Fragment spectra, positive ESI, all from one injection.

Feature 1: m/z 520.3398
98.9809	160
104.1069	70	C5H14NO+
113.0546	32
124.9992	506	C2H6O4P+
127.0044	47
130.0664	36	C9H8N+
184.0750	128	C12H10NO+
270.0796	77
285.2325	43
288.0791	117
309.0864	33
320.0960	39
334.1046	39
335.2510	33
337.2791	37
339.2674	57
341.1644	37
342.2633	49	C19H36NO4+
356.0811	47
359.2635	41
374.1303	43
395.1205	31
446.1711	52
502.3217	105	C26H49NO6P+ loss of H2O
503.3442	58
504.3308	74
518.2944	61
520.3372	999	precursor
Interpretation: Tentative composition C26H51NO7P+. Class: Glycerophospholipids. (p = 0.89). It comes off at 20.7 min.

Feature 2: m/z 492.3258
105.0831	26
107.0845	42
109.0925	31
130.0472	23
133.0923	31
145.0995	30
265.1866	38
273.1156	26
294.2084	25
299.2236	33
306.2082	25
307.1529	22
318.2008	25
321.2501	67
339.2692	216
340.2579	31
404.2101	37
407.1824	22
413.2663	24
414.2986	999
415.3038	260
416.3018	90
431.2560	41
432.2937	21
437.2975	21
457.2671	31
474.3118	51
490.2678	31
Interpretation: Ranked ion formulas (unconfirmed): C27H46N3O3S+ (87% of fragment height). It comes off at 20.7 min.

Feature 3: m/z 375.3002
120.0436	27
322.2526	77	C23H32N+ loss of 2 H2O + NH3
340.2621	609	C23H34NO+ loss of H2O + NH3
341.2666	141
357.2899	999	C23H37N2O+ loss of H2O
358.2866	330
359.2894	54
Interpretation: Tentative composition C23H39N2O2+. (p = 0.66). It comes off at 21.1 min.

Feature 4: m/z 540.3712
91.0515	25
95.0826	32
101.0671	28
103.0522	56	C8H7+
105.0680	28
107.0831	49	C8H11+
109.1067	31
112.0634	25
119.0838	42	C9H11+
120.0763	227
275.1449	35
321.2580	58	C24H33+
339.2736	196
340.2636	27
354.2677	34
356.2905	535
357.2940	124
374.3045	121	C24H40NO2+
386.3072	28
392.3083	45
483.2451	51
504.3470	999	C33H46NO3+ loss of 2 H2O
505.3460	359
506.3371	60
522.3590	125	C33H48NO4+ loss of H2O
523.3386	147	C33H47O5+ loss of NH3
524.3433	47
538.2873	50
Interpretation: Tentative composition C33H50NO5+. (p = 0.51). It comes off at 20.7 min.

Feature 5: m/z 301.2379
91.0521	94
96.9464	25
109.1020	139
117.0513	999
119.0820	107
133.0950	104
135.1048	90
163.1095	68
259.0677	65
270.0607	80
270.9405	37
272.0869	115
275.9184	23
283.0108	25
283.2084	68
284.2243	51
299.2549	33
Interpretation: Low-mass fragments fit 109.1020 C8H13+. It comes off at 21.1 min.

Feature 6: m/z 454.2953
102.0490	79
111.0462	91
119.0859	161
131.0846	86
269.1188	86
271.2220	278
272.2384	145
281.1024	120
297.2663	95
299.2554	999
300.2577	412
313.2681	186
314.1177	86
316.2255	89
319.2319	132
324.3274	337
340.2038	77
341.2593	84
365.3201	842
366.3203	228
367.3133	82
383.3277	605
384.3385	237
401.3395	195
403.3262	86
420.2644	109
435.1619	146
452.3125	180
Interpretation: Tentative composition C21H45NO7P+. It comes off at 21.2 min.

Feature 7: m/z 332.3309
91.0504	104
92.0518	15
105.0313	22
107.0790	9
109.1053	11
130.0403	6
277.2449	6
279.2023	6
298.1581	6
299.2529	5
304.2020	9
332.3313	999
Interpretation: Tentative composition C23H42N+. It comes off at 20.8 min.

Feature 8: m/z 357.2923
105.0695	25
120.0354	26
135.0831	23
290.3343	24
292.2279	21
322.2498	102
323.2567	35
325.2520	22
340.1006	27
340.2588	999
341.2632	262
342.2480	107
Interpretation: Ranked ion formulas (unconfirmed): C23H37N2O+ (52% of fragment height). It comes off at 21.0 min.

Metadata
Sample origin: Bacteria (unidentified marine isolate)
Instrument: micrOTOF-Q II
Preparation in this study: Cultures in A1 liquid medium extracted with ethyl acetate; reverse phase C18 LC-MS on micrOTOF-Q II, electrospray positive mode.
Study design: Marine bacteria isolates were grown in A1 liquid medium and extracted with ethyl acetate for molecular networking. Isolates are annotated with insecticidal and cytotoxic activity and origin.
Run details: medium: A1 liquid medium; material: bacterial culture extract; extract: ethyl acetate; insecticidal activity class: B; method: C18 reverse phase, ESI positive, micrOTOF-Q II
Project: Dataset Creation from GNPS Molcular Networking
